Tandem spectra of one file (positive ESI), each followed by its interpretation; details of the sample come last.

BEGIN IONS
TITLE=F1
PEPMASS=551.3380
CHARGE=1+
101.060 30 C5H9O2+
107.086 76 C8H11+
111.081 44 C7H11O+
113.060 35 C6H9O2+
123.080 63 C8H11O+
125.060 32 C7H9O2+
135.081 36 C9H11O+
135.117 49 C10H15+
145.101 47 C11H13+
163.112 81 C11H15O+
173.096 37 C12H13O+
191.107 100 C12H15O2+
249.148 26 C15H21O3+
457.259 48 C27H37O6+ (loss of C7H10)
END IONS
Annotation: Ion C34H47O6+, likely [M+H]+ of C34H46O6; structure open. A better scan would help confirm this. RT = 423 s

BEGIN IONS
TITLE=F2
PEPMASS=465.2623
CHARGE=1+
109.101 6 C8H13+
113.060 4
121.101 6 C9H13+
123.081 5 C8H11O+
123.117 4 C9H15+
135.117 5 C10H15+
137.000 3
155.011 31 C3H8O5P+
237.221 5 C16H29O+
294.280 4
311.258 100 C19H35O3+
312.262 13
325.274 57 C20H37O3+
447.251 9 C22H40O7P+ (loss of H2O)
END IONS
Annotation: Tentatively the lipid LPG 16:1 (C22H43O9P, [M+H-H2O]+). RT = 428 s

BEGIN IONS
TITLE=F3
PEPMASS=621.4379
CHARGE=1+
109.101 44 C8H13+
121.101 16 C9H13+
135.117 13 C10H15+
145.101 16 C11H13+
147.117 13 C11H15+
159.117 18 C12H15+
173.133 16 C13H17+
195.138 20 C12H19O2+
237.185 44 C15H25O2+
265.180 61 C16H25O3+
267.211 68 C20H27+
283.191 17 C16H27O4+
285.222 100 C20H29O+
303.232 33 C20H31O2+
END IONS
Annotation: Ion formula probably C36H61O8+. RT = 477 s

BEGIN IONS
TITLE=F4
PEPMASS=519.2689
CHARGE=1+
109.101 8 C8H13+
113.060 7 C6H9O2+
121.101 6 C9H13+
123.080 10 C8H11O+
169.086 6 C9H13O3+
176.993 32 C3H7NaO5P+
195.003 100 C3H9NaO6P+
325.274 40 C20H37O3+
326.278 4
365.266 6 C20H38NaO4+
427.223 20
445.233 6 C20H39NaO7P+ (loss of C3H6O2)
501.260 10 C23H43NaO8P+ (loss of H2O)
519.269 78 C23H45NaO9P+ precursor
END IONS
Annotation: Ion C23H45NaO9P+, likely [M+Na]+ of C23H45O9P; structure open. RT = 448 s

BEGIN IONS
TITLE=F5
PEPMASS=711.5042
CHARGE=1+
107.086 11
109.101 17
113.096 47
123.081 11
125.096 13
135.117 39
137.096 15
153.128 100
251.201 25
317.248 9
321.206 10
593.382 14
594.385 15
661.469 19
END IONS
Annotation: Tentative formulas, best first: C40H71O10+ (score 0.66, explains 87%); C37H73N2NaO7P+ (score 0.10, explains 95%). If right, neutral C40H70O10, [M+H]+. If C40H71O10+: fragment formulas: 661.469 C39H65O8+, 321.206 C19H29O4+, 317.248 C21H33O2+, 251.201 C16H27O2+, 153.128 C10H17O+, 137.096 C9H13O+, 135.117 C10H15+, 125.096 C8H13O+, 123.081 C8H11O+, 113.096 C7H13O+, 109.101 C8H13+, 107.086 C8H11+. RT = 483 s

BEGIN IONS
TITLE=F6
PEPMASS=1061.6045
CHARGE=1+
123.081 4
323.183 26 C16H28NaO5+
324.186 4
411.178 100 C22H28NaO6+
412.181 9
452.204 7
627.389 4
629.403 26
630.406 7
729.383 70
730.385 13
743.399 18
744.397 3
1061.602 23 C55H90NaO18+ precursor
END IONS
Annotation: Tentatively 11-O-Methylelaiophylin, CCC1C(C)OC(O)(C(C)C(O)C(C)C2OC(=O)C=CC=CC(C)C(C(C)C(O)C(C)C3(OC)CC(OC4CC(O)C(O)C(C)O4)C(CC)C(C)O3)OC(=O)C=CC=CC2C)CC1OC1CC(O)C(O)C(C)O1 or a related isomer (C55H90O18, [M+Na]+). RT = 465 s.
Possible structures for C55H90O18 [M+Na]+ (probability): 11-O-Methylelaiophylin, CCC1C(C)OC(O)(C(C)C(O)C(C)C2OC(=O)C=CC=CC(C)C(C(C)C(O)C(C)C3(OC)CC(OC4CC(O)C(O)C(C)O4)C(CC)C(C)O3)OC(=O)C=CC=CC2C)CC1OC1CC(O)C(O)C(C)O1: 10%; other: 90%

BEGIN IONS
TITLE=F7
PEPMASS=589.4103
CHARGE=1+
109.101 60 C8H13+
121.101 25 C9H13+
123.117 20 C9H15+
145.101 26 C11H13+
149.133 24 C11H17+
159.117 28 C12H15+
173.133 22 C13H17+
195.138 22 C12H19O2+
211.148 20 C16H19+
223.169 61 C14H23O2+
251.164 49 C15H23O3+
267.211 80 C20H27+
285.221 100 C20H29O+
303.232 37 C20H31O2+
END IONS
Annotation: Ion formula probably C35H57O7+. RT = 466 s

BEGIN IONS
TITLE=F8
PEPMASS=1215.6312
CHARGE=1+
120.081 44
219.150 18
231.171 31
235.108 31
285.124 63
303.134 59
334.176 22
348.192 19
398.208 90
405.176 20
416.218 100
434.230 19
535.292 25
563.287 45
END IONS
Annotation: Small ions: 120.081 C8H10N+. Possible markers: 120.081 (phenylalanine immonium). RT = 443 s

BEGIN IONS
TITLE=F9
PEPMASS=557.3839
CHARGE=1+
107.086 56 C8H11+
109.101 88 C8H13+
119.086 43 C9H11+
121.101 57 C9H13+
123.042 49
123.081 29 C8H11O+
147.117 30 C11H15+
149.133 100 C11H17+
159.117 28 C12H15+
167.143 84 C11H19O+
177.164 42 C13H21+
197.133 37 C15H17+
215.144 42 C15H19O+
243.138 50 C16H19O2+
END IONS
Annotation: Ion formula probably C34H53O6+. RT = 495 s

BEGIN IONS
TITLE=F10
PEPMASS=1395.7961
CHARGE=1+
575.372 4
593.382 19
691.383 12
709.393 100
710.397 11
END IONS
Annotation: Ion formula C78H116NaO20+; adduct and structure open. Another ion of the same compound would help confirm this. Some main peaks are unassigned, so the spectrum may be mixed. RT = 495 s

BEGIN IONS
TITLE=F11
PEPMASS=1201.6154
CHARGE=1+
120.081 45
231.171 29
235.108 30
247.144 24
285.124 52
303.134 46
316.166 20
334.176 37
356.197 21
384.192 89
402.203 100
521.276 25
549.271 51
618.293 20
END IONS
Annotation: Small ions: 120.081 C8H10N+. Possible markers: 120.081 (phenylalanine immonium). RT = 438 s

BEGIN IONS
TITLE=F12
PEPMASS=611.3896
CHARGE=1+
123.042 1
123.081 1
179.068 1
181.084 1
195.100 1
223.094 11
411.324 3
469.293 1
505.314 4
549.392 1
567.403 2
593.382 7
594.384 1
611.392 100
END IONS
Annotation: Mass differences fit H2O to 593.382. Tentative formulas, best first: C35H56NaO7+ (score 0.67, explains 95%). If right, neutral C35H56O7, [M+Na]+. If C35H56NaO7+: assigned ions: 593.382 C35H54NaO6+, 567.403 C34H56NaO5+, 549.392 C34H54NaO4+, 411.324 C26H44NaO2+, 223.094 C10H16NaO4+, 195.100 C9H16NaO3+, 181.084 C8H14NaO3+, 179.068 C8H12NaO3+, 123.081 C8H11O+, 123.042 C5H8NaO2+. RT = 495 s

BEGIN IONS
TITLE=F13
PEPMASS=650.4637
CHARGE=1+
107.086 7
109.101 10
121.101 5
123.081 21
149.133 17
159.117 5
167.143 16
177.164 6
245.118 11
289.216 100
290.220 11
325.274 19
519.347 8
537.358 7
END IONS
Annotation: Tentative formulas, best first: C37H64NO8+ (score 0.71, explains 95%). If C37H64NO8+: fragment formulas: 537.358 C34H49O5+, 519.347 C34H47O4+, 325.274 C20H37O3+, 289.216 C19H29O2+, 245.118 C15H17O3+, 177.164 C13H21+, 167.143 C11H19O+, 159.117 C12H15+, 149.133 C11H17+, 123.081 C8H11O+, 121.101 C9H13+, 109.101 C8H13+, 107.086 C8H11+. RT = 472 s

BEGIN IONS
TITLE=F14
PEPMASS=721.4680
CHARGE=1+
107.086 25 C8H11+
113.060 15 C6H9O2+
123.080 33 C8H11O+
125.060 19 C7H9O2+
135.081 15 C9H11O+
135.117 27 C10H15+
145.101 29 C11H13+
153.128 100 C10H17O+
163.112 58 C11H15O+
173.096 29 C12H13O+
191.107 91 C12H15O2+
209.118 19 C12H17O3+
249.149 47 C15H21O3+
457.259 33 C27H37O6+
END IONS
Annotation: Ion formula probably C44H65O8+. RT = 423 s

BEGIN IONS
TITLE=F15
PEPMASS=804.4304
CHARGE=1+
263.162 3
481.328 3
487.304 6
549.391 4
561.357 2
575.372 2
593.382 100
594.386 22
698.353 2
769.450 4
786.419 4 C44H61NNaO10+ (loss of H2O)
804.430 25 C44H63NNaO11+ precursor
END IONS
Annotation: Ion C44H63NNaO11+, likely [M+Na]+ of C44H63NO11; structure open. RT = 486 s

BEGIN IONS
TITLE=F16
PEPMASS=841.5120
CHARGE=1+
105.070 3
107.086 7 C8H11+
121.101 11 C9H13+
125.096 5 C8H13O+
131.086 5 C10H11+
135.117 3
149.096 15 C10H13O+
153.128 100 C10H17O+
154.131 5
159.081 8 C11H11O+
177.091 63 C11H13O2+
178.095 3
195.102 10 C11H15O3+
329.211 8 C21H29O3+
END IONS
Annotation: Ion formula probably C48H73O12+. RT = 463 s.
Possible structures for C48H76O14 [M+H-2H2O]+ (probability): CCC(C=CC(=O)C(C)C(O)C(C)C1OC(=O)C=CC=CC(C)C(C(C)C(O)C(C)C2(O)CC(OC3CC(O)C(O)C(C)O3)C(CC)C(C)O2)OC(=O)C=CC=CC1C)C(C)O: 32%; other: 68%

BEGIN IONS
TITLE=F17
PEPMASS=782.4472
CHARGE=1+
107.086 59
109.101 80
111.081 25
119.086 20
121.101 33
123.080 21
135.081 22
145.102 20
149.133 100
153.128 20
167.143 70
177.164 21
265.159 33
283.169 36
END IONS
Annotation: Small ions: 167.143 C11H19O+, 149.133 C11H17+, 145.102 C11H13+, 135.081 C9H11O+, 121.101 C9H13+, 119.086 C9H11+, 111.081 C7H11O+, 109.101 C8H13+, 107.086 C8H11+. RT = 491 s

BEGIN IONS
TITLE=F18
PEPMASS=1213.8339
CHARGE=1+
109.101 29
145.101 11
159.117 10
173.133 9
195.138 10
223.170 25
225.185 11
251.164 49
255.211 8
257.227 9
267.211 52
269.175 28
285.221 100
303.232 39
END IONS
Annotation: Small ions: 173.133 C13H17+, 159.117 C12H15+, 145.101 C11H13+, 109.101 C8H13+. RT = 467 s

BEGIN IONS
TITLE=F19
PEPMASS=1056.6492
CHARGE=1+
121.101 4
123.080 3
149.096 6 C10H13O+
153.128 100 C10H17O+
154.131 4
159.081 3
177.091 27 C11H13O2+
195.102 9 C11H15O3+
285.222 3
329.211 8 C21H29O3+
389.196 19 C22H29O6+
523.307 6
629.403 8 C37H57O8+
630.405 3
END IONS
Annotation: Tentatively 11-O-Methylelaiophylin, CCC1C(C)OC(O)(C(C)C(O)C(C)C2OC(=O)C=CC=CC(C)C(C(C)C(O)C(C)C3(OC)CC(OC4CC(O)C(O)C(C)O4)C(CC)C(C)O3)OC(=O)C=CC=CC2C)CC1OC1CC(O)C(O)C(C)O1 or a related isomer (C55H90O18, [M+NH4]+). RT = 465 s.
Possible structures for C55H90O18 [M+NH4]+ (probability): 2-Methylelaiophylin, CCC1C(C)OC(O)(C(C)C(O)C(C)C2OC(=O)C=CC=CC(C)C(C(C)C(O)C(C)C3(O)CC(OC4CC(O)C(O)C(C)O4)C(CC)C(C)O3)OC(=O)C(C)=CC=CC2C)CC1OC1CC(O)C(O)C(C)O1: 11%; 11-O-Methylelaiophylin, CCC1C(C)OC(O)(C(C)C(O)C(C)C2OC(=O)C=CC=CC(C)C(C(C)C(O)C(C)C3(OC)CC(OC4CC(O)C(O)C(C)O4)C(CC)C(C)O3)OC(=O)C=CC=CC2C)CC1OC1CC(O)C(O)C(C)O1: 10%; other: 79%

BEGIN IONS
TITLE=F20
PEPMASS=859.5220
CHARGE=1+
107.086 6 C8H11+
121.101 8 C9H13+
125.096 3
131.086 4
135.117 3
149.096 13 C10H13O+
153.128 100 C10H17O+
154.131 5
159.081 7 C11H11O+
177.091 60 C11H13O2+
178.095 3
195.102 9 C11H15O3+
329.211 3
389.196 4 C22H29O6+
END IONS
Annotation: Tentatively CCC(C=CC(=O)C(C)C(O)C(C)C1OC(=O)C=CC=CC(C)C(C(C)C(O)C(C)C2(O)CC(OC3CC(O)C(O)C(C)O3)C(CC)C(C)O2)OC(=O)C=CC=CC1C)C(C)O or a related isomer (C48H76O14, [M+H-H2O]+). RT = 463 s.
Possible structures (probability): CCC(C=CC(=O)C(C)C(O)C(C)C1OC(=O)C=CC=CC(C)C(C(C)C(O)C(C)C2(O)CC(OC3CC(O)C(O)C(C)O3)C(CC)C(C)O2)OC(=O)C=CC=CC1C)C(C)O as [M+H-H2O]+: 30%; CCC1C(O)CC(O)(C(C)C(O)C(C)C2OC(=O)C=CC=CC(C)C(C(C)C(O)C(C)C3(O)CC(OC4CC(O)C(O)C(C)O4)C(CC)C(C)O3)OC(=O)C=CC=CC2C)OC1C as [M+H-2H2O]+: 20%; CCC1C(C)OC(O)(C(C)C(O)C(C)C2OC(=O)C=CC=CC(C)C(C(C)C(O)C(C)C3(O)CC(OC)C(C)C(C)O3)OC(=O)C=CC=CC2C)CC1OC1CC(O)C(O)C(C)O1 as [M+H-2H2O]+: 5%; other: 45%

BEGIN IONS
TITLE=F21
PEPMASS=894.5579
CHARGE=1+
107.086 4 C8H11+
121.101 8 C9H13+
123.081 7 C8H11O+
149.096 15 C10H13O+
153.128 100 C10H17O+
154.131 6
159.081 7 C11H11O+
177.091 60 C11H13O2+
195.102 19 C11H15O3+
321.206 5 C19H29O4+
329.211 10 C21H29O3+
389.197 9 C22H29O6+
497.290 27 C30H41O6+
498.295 6
END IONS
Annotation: Tentatively CCC(C=CC(=O)C(C)C(O)C(C)C1OC(=O)C=CC=CC(C)C(C(C)C(O)C(C)C2(O)CC(OC3CC(O)C(O)C(C)O3)C(CC)C(C)O2)OC(=O)C=CC=CC1C)C(C)O or a related isomer (C48H76O14, [M+NH4]+). RT = 428 s.
Possible structures for C48H76O14 [M+NH4]+ (probability): CCC(C=CC(=O)C(C)C(O)C(C)C1OC(=O)C=CC=CC(C)C(C(C)C(O)C(C)C2(O)CC(OC3CC(O)C(O)C(C)O3)C(CC)C(C)O2)OC(=O)C=CC=CC1C)C(C)O: 29%; other: 71%

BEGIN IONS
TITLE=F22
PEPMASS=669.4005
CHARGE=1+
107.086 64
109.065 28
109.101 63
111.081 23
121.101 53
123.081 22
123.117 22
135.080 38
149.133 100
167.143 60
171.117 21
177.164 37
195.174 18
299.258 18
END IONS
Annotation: Tentative formulas, best first: C39H57O9+ (score 0.62, explains 96%). If right, neutral C39H56O9, [M+H]+. If C39H57O9+: main product ions: 299.258 C18H35O3+, 195.174 C13H23O+, 177.164 C13H21+, 171.117 C13H15+, 167.143 C11H19O+, 149.133 C11H17+, 135.080 C9H11O+, 123.117 C9H15+, 123.081 C8H11O+, 121.101 C9H13+, 111.081 C7H11O+, 109.101 C8H13+, 109.065 C7H9O+, 107.086 C8H11+. RT = 425 s

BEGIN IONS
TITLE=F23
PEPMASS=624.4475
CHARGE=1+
109.101 27 C8H13+
145.101 12 C11H13+
149.133 9 C11H17+
151.148 16 C11H19+
159.117 12 C12H15+
195.138 9 C12H19O2+
207.175 11 C14H23O+
251.164 58 C15H23O3+
267.211 50 C20H27+
269.175 21 C15H25O4+
285.222 100 C20H29O+
286.225 12
299.258 96 C18H35O3+
303.232 37 C20H31O2+
END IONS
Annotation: Tentatively Isofusicomycin A, CCC(=O)C(C)C1OC(O)(C(C)C(=O)OCC(C)C2CCC3(C)CC4C(CO)CC(O)C4C(C)(O)CC=C23)C(C)CC1C (C35H58O8, [M+NH4]+). RT = 436 s.
Possible structures for C35H58O8 [M+NH4]+ (probability): Isofusicomycin A, CCC(=O)C(C)C1OC(O)(C(C)C(=O)OCC(C)C2CCC3(C)CC4C(CO)CC(O)C4C(C)(O)CC=C23)C(C)CC1C: 53%; other: 47%

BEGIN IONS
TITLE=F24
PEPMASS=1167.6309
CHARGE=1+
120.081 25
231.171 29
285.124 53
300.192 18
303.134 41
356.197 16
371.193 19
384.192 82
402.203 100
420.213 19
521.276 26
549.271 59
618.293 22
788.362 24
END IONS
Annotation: Small ions: 120.081 C8H10N+. Possible markers: 120.081 (phenylalanine immonium). RT = 434 s

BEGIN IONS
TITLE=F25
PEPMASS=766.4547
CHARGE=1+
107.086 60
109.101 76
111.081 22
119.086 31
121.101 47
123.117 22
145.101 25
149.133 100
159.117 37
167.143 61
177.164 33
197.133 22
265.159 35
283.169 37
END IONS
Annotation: Small ions: 167.143 C11H19O+, 159.117 C12H15+, 149.133 C11H17+, 145.101 C11H13+, 123.117 C9H15+, 121.101 C9H13+, 119.086 C9H11+, 109.101 C8H13+, 107.086 C8H11+. RT = 481 s

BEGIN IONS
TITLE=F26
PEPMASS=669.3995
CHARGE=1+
107.086 67 C8H11+
109.101 90 C8H13+
111.081 27 C7H11O+
119.086 32 C9H11+
121.101 56 C9H13+
123.117 25 C9H15+
145.101 22 C11H13+
149.133 100 C11H17+
157.101 27 C12H13+
159.117 38 C12H15+
167.143 62 C11H19O+
177.164 32 C13H21+
265.159 34 C19H21O+
283.170 43 C19H23O2+
END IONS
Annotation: Ion formula probably C39H57O9+. RT = 486 s

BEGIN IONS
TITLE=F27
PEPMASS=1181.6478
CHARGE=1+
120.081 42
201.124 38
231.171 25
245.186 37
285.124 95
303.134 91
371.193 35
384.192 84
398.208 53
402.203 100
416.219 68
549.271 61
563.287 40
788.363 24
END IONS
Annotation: Small ions: 120.081 C8H10N+. Possible markers: 120.081 (phenylalanine immonium). RT = 441 s

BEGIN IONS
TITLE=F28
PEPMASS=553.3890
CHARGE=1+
109.101 28 C8H13+
121.101 27 C9H13+
133.101 19 C10H13+
145.101 35 C11H13+
159.117 31 C12H15+
173.133 24 C13H17+
195.138 31 C12H19O2+
197.133 21 C15H17+
211.148 29 C16H19+
223.169 47 C14H23O2+
225.164 19 C17H21+
251.164 90 C15H23O3+
267.211 80 C20H27+
285.222 100 C20H29O+
END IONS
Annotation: Ion formula probably C35H53O5+. RT = 466 s

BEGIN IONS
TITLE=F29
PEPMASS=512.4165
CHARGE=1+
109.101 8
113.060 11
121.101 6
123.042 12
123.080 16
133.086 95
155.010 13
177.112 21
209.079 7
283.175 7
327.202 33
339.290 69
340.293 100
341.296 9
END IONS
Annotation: Ion C26H58NO8+, likely [M+NH4]+ of C26H54O8; structure open. RT = 469 s

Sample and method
Source: Streptomyces sp.
Instrument: Q Exactive
Sample: material: culture extract; medium: ISP-2 agar; extract: methanol; method: C18 reversed phase, positive mode DDA, Q Exactive; time: 14 days
Project: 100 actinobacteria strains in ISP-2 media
Keywords: Streptomyces, Natural Products, Actinobacteria
